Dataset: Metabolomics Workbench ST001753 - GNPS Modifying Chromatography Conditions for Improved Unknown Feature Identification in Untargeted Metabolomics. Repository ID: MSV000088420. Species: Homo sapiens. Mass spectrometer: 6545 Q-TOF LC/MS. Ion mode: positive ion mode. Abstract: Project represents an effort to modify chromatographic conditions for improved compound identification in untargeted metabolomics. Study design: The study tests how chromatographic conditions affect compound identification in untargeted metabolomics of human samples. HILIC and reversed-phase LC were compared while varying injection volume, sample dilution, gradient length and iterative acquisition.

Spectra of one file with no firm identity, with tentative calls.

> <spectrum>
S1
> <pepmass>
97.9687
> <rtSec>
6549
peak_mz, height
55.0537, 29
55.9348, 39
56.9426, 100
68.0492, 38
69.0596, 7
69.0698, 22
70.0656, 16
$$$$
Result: Reads as inorganic or metal-containing ion.

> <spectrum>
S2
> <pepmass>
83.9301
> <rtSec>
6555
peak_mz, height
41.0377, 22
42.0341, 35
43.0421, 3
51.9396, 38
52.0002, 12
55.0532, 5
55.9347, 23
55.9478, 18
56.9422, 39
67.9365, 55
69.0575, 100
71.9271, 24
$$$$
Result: Neutral losses: CO to 55.9347. No formula scored well. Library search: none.

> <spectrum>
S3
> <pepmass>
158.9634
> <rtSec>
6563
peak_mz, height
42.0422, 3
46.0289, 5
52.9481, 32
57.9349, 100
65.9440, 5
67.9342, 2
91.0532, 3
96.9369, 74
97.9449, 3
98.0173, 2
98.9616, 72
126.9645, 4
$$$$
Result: Reads as inorganic or metal-containing ion.

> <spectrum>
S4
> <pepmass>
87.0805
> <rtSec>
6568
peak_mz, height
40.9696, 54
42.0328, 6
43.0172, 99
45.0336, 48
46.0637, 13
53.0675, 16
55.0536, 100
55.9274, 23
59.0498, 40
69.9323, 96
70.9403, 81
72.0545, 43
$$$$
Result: C5H11O+; most likely C5H10O as [M+H]+. No structure assigned. Much of the strong signal is not assigned to this ion.

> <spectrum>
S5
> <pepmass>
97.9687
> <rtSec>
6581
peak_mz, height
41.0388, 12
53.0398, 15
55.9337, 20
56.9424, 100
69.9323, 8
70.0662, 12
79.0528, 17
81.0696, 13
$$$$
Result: Reads as inorganic or metal-containing ion.

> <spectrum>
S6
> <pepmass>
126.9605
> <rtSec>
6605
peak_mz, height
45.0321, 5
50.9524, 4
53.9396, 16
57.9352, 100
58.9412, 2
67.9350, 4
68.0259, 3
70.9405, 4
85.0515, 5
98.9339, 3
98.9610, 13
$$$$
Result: Reads as inorganic or metal-containing ion.

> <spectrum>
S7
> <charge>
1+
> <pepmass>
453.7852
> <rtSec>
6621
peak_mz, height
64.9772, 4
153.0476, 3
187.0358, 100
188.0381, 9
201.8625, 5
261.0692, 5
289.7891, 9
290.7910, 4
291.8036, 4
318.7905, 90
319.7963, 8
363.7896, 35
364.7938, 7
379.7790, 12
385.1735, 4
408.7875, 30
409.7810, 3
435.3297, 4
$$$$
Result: Reads as inorganic or metal-containing ion.

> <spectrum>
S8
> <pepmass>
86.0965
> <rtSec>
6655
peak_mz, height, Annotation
40.9688, 7, 
41.0394, 22, C3H5+ (loss of C2H7N)
43.0425, 32, 
44.0136, 35, 
44.0498, 25, C2H6N+ (loss of C3H6)
57.0560, 50, 
57.9342, 93, 
58.0641, 12, C3H8N+ (loss of C2H4)
68.9335, 27, 
69.0701, 100, C5H9+ (loss of NH3)
71.0737, 54, 
86.0956, 100, precursor
$$$$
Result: C5H12N+; most likely C5H11N as [M+H]+. No structure assigned.
Candidates for C5H11N [M+H]+, with the chance of each: methanidyl-(1-methylcyclopropyl)azanium, [CH2-][NH2+]C1(C)CC1, p=7%; Piperidine, C1CCNCC1, p=5%; other, p=88%
